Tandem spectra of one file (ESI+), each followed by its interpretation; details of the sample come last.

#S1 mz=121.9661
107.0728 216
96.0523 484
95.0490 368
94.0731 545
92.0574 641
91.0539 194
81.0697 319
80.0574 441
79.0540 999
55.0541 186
Unknown. RT 12.8 min.

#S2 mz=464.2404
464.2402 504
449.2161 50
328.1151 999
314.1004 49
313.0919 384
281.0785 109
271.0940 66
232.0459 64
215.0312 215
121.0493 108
C26H35NNaO5+; most likely C26H35NO5 as [M+Na]+. No structure assigned. This ion alone may not settle the call. RT 12.9 min.

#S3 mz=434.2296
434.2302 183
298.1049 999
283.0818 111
C25H33NNaO4+; most likely C25H33NO4 as [M+Na]+. No structure assigned. Likely class: Quinolines and derivatives. RT 12.9 min.

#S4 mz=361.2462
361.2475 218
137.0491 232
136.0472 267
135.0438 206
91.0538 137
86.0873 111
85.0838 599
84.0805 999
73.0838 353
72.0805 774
Fragments with one fitting formula: 91.0538 C7H7+, 84.0805 C5H10N+, 72.0805 C4H10N+. RT 12.9 min.

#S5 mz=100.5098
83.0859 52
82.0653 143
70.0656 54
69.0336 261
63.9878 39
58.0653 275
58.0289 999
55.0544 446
No confident match or formula. RT 12.9 min.

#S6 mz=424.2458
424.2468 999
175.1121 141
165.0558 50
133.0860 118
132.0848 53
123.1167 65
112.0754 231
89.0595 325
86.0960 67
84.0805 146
Best ion formula, uncertain: C24H35NNaO4+. This ion alone may not settle the call. RT 12.9 min.

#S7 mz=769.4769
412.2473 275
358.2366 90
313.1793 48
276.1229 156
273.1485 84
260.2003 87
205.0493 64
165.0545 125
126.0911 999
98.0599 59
Fragments with one fitting formula: 126.0911 C7H12NO+, 98.0599 C5H8NO+. RT 12.9 min.

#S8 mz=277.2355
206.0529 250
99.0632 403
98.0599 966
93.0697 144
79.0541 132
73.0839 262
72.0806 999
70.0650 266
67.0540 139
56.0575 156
Tentatively the lipid FA 14:3 amide of pyrrolidine (C18H29NO, [M+H]+). The selected precursor is its M+1 isotope peak. RT 12.9 min.

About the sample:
Organism: Piper
Instrument: Orbitrap ID-X
Preparation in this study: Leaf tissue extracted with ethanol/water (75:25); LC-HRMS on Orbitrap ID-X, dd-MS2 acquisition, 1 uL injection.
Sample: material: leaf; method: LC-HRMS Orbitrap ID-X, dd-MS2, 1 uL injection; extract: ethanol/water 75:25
Dataset: Piper Plants LC-HRMS Screening
Tags: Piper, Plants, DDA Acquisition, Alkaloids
